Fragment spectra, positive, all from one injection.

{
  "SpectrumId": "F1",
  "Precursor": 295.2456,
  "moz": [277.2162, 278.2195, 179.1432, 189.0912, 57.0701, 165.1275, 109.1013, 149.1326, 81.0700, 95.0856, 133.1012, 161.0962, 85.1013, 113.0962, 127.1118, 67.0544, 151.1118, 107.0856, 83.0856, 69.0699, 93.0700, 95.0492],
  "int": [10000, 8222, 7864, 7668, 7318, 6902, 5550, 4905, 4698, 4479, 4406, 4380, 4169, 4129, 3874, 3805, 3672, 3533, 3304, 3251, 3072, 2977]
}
Composition C18H32NO2+; not identified further. What was isolated is the M+1 isotope of that ion. tR 18.0 min.

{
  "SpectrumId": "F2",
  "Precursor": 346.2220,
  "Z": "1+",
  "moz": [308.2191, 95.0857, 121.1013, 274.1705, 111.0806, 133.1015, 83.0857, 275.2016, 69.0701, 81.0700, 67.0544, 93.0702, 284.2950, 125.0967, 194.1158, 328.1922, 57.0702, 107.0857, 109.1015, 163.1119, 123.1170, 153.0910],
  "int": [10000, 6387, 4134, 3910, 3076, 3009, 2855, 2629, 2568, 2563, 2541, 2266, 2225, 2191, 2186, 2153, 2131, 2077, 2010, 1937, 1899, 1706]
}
Tentative composition C17H32NO6+. The call may need more than this one scan. tR 18.2 min.
Peaks: 57.0702 C4H9+; 67.0544 C5H7+; 69.0701 C5H9+; 81.0700 C6H9+; 83.0857 C6H11+; 93.0702 C7H9+; 95.0857 C7H11+; 107.0857 C8H11+; 109.1015 C8H13+; 111.0806 C7H11O+; 121.1013 C9H13+; 123.1170 C9H15+; 125.0967 C8H13O+; 133.1015 C10H13+; 153.0910 C9H13O2+; 163.1119 C11H15O+

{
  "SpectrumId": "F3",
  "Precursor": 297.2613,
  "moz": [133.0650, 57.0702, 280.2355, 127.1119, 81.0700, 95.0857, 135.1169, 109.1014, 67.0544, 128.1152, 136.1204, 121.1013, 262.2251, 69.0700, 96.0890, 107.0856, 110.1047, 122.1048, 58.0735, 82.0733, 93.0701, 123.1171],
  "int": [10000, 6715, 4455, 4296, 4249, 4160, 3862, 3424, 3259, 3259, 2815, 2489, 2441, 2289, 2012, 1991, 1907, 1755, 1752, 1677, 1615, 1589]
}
Tentative composition C18H34NO2+. What was isolated is the M+1 isotope of that ion. tR 18.2 min.

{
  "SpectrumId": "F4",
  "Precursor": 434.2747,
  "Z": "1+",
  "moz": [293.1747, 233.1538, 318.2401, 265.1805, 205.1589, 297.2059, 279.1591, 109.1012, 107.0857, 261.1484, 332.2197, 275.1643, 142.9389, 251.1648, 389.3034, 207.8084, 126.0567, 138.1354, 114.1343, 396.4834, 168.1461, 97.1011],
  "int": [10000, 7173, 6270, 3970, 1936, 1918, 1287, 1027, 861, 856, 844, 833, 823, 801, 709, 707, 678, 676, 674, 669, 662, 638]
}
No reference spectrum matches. Formula: undetermined. Low-mass fragments fit 109.1012 C8H13+, 107.0857 C8H11+, 97.1011 C7H13+. tR 18.4 min.

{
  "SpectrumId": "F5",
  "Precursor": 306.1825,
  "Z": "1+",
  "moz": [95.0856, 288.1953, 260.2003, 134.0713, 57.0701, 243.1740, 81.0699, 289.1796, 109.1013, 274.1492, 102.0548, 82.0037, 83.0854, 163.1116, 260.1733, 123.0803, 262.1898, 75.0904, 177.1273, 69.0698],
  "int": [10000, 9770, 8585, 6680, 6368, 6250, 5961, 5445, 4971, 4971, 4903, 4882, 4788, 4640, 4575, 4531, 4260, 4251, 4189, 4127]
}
Tentative composition C16H29KNO2+. This ion alone may not settle the call. tR 18.4 min.
Peaks: 57.0701 C4H9+; 69.0698 C5H9+; 81.0699 C6H9+; 83.0854 C6H11+; 95.0856 C7H11+; 102.0548 C4H8NO2+; 109.1013 C8H13+; 123.0803 C8H11O+; 163.1116 C11H15O+; 177.1273 C12H17O+

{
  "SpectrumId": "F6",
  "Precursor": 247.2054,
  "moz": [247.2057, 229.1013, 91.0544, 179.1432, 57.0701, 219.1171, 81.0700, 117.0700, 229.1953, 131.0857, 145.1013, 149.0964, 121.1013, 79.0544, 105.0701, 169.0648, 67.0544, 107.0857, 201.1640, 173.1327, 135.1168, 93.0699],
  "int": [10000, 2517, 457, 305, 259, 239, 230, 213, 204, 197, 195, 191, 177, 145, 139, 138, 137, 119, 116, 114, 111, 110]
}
Composition C17H27O+; not identified further. tR 18.6 min.

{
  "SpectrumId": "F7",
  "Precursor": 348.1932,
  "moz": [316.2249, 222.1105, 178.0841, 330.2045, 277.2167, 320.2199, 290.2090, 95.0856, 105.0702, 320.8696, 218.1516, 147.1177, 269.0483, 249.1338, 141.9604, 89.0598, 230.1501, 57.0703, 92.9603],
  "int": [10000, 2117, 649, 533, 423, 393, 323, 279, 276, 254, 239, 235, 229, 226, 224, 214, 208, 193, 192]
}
Tentative composition C18H31KNO3+. This ion alone may not settle the call. tR 18.6 min.

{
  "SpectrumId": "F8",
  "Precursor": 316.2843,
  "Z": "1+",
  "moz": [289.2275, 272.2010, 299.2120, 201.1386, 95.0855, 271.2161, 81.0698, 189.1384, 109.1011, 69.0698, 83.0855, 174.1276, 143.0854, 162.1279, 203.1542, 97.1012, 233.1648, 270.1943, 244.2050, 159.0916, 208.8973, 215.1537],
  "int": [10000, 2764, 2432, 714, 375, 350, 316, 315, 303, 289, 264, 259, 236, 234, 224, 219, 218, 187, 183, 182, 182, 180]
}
Tentative composition C18H38NO3+. The call may need more than this one scan. tR 18.6 min.

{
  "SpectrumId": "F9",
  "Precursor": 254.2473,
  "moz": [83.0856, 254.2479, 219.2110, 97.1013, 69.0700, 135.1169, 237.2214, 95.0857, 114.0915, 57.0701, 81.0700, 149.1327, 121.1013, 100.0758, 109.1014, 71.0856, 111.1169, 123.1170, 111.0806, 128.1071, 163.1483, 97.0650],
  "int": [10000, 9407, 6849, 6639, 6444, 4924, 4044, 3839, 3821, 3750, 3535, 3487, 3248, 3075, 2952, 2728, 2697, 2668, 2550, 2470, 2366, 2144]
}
Ion C16H32NO+, likely [M+H]+ of C16H31NO; structure open. tR 18.8 min.
Peaks: 57.0701 C4H9+; 69.0700 C5H9+; 71.0856 C5H11+; 81.0700 C6H9+; 83.0856 C6H11+; 95.0857 C7H11+; 97.0650 C6H9O+; 97.1013 C7H13+; 100.0758 C5H10NO+; 109.1014 C8H13+; 111.0806 C7H11O+; 111.1169 C8H15+; 114.0915 C6H12NO+; 121.1013 C9H13+; 123.1170 C9H15+; 128.1071 C7H14NO+; 135.1169 C10H15+; 219.2110 C16H27+ (loss of H2O + NH3); 237.2214 C16H29O+ (loss of NH3); 254.2479 precursor

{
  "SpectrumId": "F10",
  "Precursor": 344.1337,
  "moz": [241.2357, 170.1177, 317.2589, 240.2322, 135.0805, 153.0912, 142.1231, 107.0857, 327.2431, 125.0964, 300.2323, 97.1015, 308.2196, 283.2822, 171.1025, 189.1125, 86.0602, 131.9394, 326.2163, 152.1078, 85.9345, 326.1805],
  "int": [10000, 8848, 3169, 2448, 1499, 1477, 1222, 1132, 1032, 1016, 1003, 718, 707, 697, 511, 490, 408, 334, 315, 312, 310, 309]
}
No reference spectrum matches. Formula: undetermined. Low-mass fragments fit 171.1025 C9H15O3+, 142.1231 C8H16NO+, 125.0964 C8H13O+, 107.0857 C8H11+, 97.1015 C7H13+. tR 18.9 min.

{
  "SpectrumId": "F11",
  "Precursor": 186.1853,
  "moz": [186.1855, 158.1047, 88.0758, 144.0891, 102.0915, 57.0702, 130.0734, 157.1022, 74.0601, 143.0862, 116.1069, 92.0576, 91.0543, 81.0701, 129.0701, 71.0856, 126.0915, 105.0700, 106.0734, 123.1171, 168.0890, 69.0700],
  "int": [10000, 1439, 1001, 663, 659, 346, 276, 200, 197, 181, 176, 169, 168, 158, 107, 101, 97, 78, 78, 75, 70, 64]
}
Ion C11H24NO+, likely [M+H]+ of C11H23NO; structure open. tR 18.9 min.

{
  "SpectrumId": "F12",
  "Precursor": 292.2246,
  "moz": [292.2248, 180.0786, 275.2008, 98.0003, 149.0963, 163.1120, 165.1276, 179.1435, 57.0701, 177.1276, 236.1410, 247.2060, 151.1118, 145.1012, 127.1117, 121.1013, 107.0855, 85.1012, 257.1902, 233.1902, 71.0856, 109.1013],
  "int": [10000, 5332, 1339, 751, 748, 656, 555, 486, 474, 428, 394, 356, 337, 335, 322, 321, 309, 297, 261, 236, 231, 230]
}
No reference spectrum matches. Formula: undetermined. Low-mass fragments fit 85.1012 C6H13+, 57.0701 C4H9+. tR 19.4 min.

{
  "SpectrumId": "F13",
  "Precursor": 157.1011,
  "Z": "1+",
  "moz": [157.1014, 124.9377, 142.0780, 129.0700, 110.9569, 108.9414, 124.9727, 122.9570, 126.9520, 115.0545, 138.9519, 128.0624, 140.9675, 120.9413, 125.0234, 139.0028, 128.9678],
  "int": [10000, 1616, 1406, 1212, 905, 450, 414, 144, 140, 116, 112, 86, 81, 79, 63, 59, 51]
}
Tentative composition C12H13+. May be an in-source fragment. tR 19.6 min.

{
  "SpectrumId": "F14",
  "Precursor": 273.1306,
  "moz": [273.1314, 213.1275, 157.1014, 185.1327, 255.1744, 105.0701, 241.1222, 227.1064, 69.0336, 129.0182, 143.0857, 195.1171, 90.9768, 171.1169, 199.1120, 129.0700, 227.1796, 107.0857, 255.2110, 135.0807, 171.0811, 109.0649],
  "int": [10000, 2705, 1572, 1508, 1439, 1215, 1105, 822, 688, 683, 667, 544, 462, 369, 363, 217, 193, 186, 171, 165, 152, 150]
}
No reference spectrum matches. Formula: undetermined. Low-mass fragments fit 171.1169 C13H15+, 157.1014 C12H13+, 143.0857 C11H11+, 135.0807 C9H11O+, 129.0700 C10H9+, 109.0649 C7H9O+, 107.0857 C8H11+, 105.0701 C8H9+, 69.0336 C4H5O+. tR 19.9 min.

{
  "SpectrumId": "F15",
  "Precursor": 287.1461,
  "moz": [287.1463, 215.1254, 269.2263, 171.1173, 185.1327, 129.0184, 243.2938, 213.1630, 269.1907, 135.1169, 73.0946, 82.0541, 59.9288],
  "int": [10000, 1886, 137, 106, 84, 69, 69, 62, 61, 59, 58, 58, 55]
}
Tentative composition C12H24NaO6+. tR 20.1 min.
Peaks: 215.1254 C9H20NaO4+ (loss of C3H4O2); 287.1463 precursor

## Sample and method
Mass spectrometer: Q Exactive HF
Material: river surface water
Setting: river, Luxembourg monitoring
Method: LC-HRMS Q Exactive HF, positive mode
Extract: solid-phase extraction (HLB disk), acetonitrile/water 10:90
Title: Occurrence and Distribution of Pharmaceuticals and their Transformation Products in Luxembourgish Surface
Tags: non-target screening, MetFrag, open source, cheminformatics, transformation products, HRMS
